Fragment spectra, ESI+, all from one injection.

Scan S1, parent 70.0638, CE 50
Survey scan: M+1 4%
41.0385: 6 "C3H5+ (loss of CH3N)"
43.0542: 8 "C3H7+ (loss of HCN)"
68.0493: 8
70.0650: 1000 "C4H8N+ precursor"
-> Best ion formula, uncertain: C4H8N+. RT 4.4 min.

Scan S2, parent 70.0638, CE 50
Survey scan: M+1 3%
41.0384: 8 "C3H5+ (loss of CH3N)"
43.0541: 12 "C3H7+ (loss of HCN)"
68.0494: 7
70.0650: 1000 "C4H8N+ precursor"
-> Best ion formula, uncertain: C4H8N+. RT 4.3 min.

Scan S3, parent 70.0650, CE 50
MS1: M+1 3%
41.0385: 7 "C3H5+ (loss of CH3N)"
43.0542: 11 "C3H7+ (loss of HCN)"
68.0494: 9
70.0650: 1000 "C4H8N+ precursor"
-> Composition C4H8N+; not identified further. May be an in-source fragment. RT 4.4 min.

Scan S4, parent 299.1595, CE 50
55.0544: 50 "C4H7+"
69.0699: 57 "C5H9+"
70.0652: 151 "C4H8N+"
71.0493: 114 "C4H7O+"
84.0807: 169 "C5H10N+"
94.0648: 194 "C6H8N+"
96.0806: 518 "C6H10N+"
112.0758: 114 "C6H10NO+"
112.1122: 84 "C7H14N+"
124.0753: 270 "C7H10NO+"
140.0705: 1000 "C7H10NO2+"
140.1435: 142 "C9H18N+"
158.1169: 44 "C8H16NO2+"
168.0655: 540 "C8H10NO3+"
219.2709: 41
255.1715: 49
-> C14H23N2O5+; most likely C14H22N2O5 as [M+H]+. No structure assigned. RT 4.4 min.

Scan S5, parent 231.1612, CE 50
55.0541: 127 "C4H7+"
69.0698: 81 "C5H9+"
70.0650: 961 "C4H8N+"
71.0683: 356
72.0807: 1000 "C4H10N+"
86.0963: 729 "C5H12N+"
231.1597: 44 "C13H19N4+ precursor"
-> Best ion formula, uncertain: C13H19N4+. The spectrum may be mixed. RT 4.4 min.

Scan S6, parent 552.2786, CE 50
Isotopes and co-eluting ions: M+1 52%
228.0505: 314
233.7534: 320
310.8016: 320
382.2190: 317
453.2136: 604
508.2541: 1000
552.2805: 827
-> Composition C24H43KN5O7+; not identified further. This ion alone may not settle the call. RT 4.4 min.

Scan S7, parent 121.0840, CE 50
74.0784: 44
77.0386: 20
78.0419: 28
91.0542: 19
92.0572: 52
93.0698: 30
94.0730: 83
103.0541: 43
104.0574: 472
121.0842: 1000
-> Composition C8H10N+; not identified further. What was isolated is the M+1 isotope of that ion. RT 4.4 min.

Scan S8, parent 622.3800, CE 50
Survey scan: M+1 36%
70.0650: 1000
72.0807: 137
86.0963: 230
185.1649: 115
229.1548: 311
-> By mass alone: 86.0963 C5H12N+, 72.0807 C4H10N+, 70.0650 C4H8N+. RT 4.3 min.

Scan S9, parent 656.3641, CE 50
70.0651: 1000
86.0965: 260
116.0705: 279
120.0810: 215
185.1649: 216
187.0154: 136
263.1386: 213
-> By mass alone: 120.0810 C8H10N+, 116.0705 C5H10NO2+, 86.0965 C5H12N+, 70.0651 C4H8N+. RT 4.3 min.

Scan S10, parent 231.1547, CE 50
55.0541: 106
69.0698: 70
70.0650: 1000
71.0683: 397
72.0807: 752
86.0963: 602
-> No confident match or formula. The spectrum may be mixed. RT 4.3 min.

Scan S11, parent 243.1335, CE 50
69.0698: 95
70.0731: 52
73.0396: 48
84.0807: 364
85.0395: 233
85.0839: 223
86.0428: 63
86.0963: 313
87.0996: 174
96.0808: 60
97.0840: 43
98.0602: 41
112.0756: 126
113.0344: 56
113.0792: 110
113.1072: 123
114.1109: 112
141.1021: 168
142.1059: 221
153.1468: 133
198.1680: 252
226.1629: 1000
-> Composition C11H19N2O4+; not identified further. A better scan would help confirm this. Much of the strong signal is not assigned to this ion. The spectrum may be mixed. RT 4.4 min.

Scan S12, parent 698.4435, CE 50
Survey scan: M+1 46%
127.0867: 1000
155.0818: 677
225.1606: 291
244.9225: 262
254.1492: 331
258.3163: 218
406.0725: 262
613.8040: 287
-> By mass alone: 155.0818 C7H11N2O2+, 127.0867 C6H11N2O+. RT 4.3 min.

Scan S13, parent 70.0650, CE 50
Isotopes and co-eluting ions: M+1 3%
41.0385: 6 "C3H5+ (loss of CH3N)"
43.0542: 11 "C3H7+ (loss of HCN)"
68.0493: 10
70.0650: 1000 "C4H8N+ precursor"
-> Composition C4H8N+; not identified further. May be an in-source fragment. RT 4.4 min.

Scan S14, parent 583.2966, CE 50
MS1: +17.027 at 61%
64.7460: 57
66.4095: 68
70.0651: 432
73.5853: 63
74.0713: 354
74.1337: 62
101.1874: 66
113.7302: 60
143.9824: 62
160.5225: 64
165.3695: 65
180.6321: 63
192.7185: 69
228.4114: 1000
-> Best ion formula, uncertain: C27H43N4O10+. This ion alone may not settle the call. Much of the strong signal is not assigned to this ion. RT 4.3 min.

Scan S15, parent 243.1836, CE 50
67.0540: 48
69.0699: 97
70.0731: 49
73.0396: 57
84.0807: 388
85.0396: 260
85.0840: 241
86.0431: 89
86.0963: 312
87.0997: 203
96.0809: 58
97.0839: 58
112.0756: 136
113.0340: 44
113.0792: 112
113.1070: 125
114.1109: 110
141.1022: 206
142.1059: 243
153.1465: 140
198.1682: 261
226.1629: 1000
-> By mass alone: 113.1070 C6H13N2+, 96.0809 C6H10N+, 86.0963 C5H12N+, 84.0807 C5H10N+, 69.0699 C5H9+. The spectrum may be mixed. RT 4.4 min.

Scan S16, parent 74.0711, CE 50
43.0289: 54
56.0494: 594
57.0334: 247
57.0446: 1000 "C2H5N2+ (loss of NH3)"
74.0712: 719 "C2H8N3+ precursor"
-> C2H8N3+; most likely C2H7N3 as [M+H]+. No structure assigned. Likely class: Organonitrogen compounds. The spectrum may be mixed. RT 4.4 min.

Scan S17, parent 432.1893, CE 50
66.0735: 423
70.0649: 1000 "C4H8N+"
102.1204: 413
103.0383: 429 "C4H7O3+"
136.9705: 373
-> Best ion formula, uncertain: C20H31KN3O5+. This ion alone may not settle the call. RT 4.3 min.

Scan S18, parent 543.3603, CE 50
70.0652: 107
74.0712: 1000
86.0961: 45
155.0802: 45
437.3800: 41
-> By mass alone: 74.0712 C2H8N3+, 70.0652 C4H8N+. RT 4.3 min.

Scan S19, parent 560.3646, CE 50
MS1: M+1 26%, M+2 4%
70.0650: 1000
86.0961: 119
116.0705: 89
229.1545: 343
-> By mass alone: 116.0705 C5H10NO2+, 86.0961 C5H12N+, 70.0650 C4H8N+. RT 4.4 min.

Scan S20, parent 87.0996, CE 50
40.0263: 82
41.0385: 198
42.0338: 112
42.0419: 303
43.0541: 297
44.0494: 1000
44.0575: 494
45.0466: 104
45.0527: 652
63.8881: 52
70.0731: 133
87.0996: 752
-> Composition C5H12N+; not identified further. What was isolated is the M+1 isotope of that ion. RT 4.4 min.

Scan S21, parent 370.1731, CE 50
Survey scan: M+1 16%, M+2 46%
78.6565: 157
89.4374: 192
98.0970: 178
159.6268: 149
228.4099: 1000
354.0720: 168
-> Composition C15H29KN3O5+; not identified further. This ion alone may not settle the call. Much of the strong signal is not assigned to this ion. RT 4.4 min.

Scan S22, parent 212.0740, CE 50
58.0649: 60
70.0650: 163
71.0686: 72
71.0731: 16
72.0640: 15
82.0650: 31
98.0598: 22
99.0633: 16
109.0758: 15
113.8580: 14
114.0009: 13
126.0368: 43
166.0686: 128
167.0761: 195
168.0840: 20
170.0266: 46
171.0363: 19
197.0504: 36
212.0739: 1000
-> Neutral losses: C3H6 to 170.0266, CO2 to 168.0840, CH2O2 to 166.0686. Ranked ion formulas (unconfirmed): C10H14NO2S+ (score 0.82, explains 76%). Top candidate: [M+H]+ of C10H13NO2S. Assuming C10H14NO2S+: peaks explained: 170.0266 C7H8NO2S+, 168.0840 C9H14NS+, 166.0686 C9H12NS+, 126.0368 C6H8NS+, 114.0009 C4H4NOS+, 98.0598 C5H8NO+, 82.0650 C5H8N+, 70.0650 C4H8N+, 58.0649 C3H8N+. RT 4.4 min.

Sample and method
Organism or sample type: Escherichia coli
MS platform: Thermo Orbitrap Exploris 240
Strain: clinical isolate
Dose: 4x MIC
Time: 4 h
Material: culture supernatant
Project: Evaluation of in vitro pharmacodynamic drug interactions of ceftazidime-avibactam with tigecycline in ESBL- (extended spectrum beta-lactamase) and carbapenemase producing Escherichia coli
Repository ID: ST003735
